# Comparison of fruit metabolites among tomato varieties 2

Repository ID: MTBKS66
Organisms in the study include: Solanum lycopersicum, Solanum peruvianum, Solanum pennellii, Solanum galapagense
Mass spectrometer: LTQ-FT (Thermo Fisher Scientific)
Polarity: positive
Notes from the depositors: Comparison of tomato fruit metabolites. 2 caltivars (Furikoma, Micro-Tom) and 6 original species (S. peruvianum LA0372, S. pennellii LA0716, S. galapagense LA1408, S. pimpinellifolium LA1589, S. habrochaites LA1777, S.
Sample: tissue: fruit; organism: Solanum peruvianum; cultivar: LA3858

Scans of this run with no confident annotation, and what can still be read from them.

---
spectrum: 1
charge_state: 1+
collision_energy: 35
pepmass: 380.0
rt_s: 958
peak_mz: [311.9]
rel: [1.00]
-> Reads as inorganic or metal-containing ion. This scan alone may not settle the call. Estimated probability 0.78.

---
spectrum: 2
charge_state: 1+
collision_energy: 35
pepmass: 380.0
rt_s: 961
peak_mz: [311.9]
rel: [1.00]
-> Reads as inorganic or metal-containing ion. This scan alone may not settle the call. Estimated probability 0.78.

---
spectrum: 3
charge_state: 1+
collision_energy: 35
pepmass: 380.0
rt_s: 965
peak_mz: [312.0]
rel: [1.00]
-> Reads as inorganic or metal-containing ion. This scan alone may not settle the call. Estimated probability 0.78.
